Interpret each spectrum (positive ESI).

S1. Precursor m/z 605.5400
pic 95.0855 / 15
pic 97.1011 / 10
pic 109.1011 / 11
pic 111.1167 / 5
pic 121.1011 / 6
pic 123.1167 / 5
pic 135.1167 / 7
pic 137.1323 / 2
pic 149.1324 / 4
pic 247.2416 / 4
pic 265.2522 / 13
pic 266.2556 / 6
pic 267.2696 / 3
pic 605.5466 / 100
Ion formula probably C39H71O4+. It comes off at 72.2 min.

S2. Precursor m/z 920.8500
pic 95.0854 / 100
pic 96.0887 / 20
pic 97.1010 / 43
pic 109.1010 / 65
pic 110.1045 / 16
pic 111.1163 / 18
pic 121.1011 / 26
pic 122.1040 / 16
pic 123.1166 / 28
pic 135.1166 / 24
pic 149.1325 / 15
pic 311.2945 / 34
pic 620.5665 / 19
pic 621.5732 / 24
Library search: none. No formula scored well. Low-mass fragments fit 149.1325 C11H17+, 135.1166 C10H15+, 123.1166 C9H15+, 121.1011 C9H13+, 111.1163 C8H15+, 109.1010 C8H13+, 97.1010 C7H13+, 95.0854 C7H11+. It comes off at 72.2 min.

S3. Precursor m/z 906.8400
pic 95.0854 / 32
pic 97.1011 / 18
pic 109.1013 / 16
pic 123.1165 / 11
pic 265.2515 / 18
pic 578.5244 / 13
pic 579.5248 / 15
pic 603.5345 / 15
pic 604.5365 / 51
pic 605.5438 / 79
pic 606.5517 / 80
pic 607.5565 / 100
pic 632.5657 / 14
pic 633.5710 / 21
Ion formula probably C57H110NO6+. What was isolated is the M+2 isotope of that ion. It comes off at 72.2 min.

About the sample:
Species: Homo sapiens
Acquired on: LTQ Orbitrap Velos
Time: 0 h
Extract: MPLEx chloroform/methanol, lipid phase
Treatment: icMERS-CoV infection
Material: primary human airway epithelial cells
Method: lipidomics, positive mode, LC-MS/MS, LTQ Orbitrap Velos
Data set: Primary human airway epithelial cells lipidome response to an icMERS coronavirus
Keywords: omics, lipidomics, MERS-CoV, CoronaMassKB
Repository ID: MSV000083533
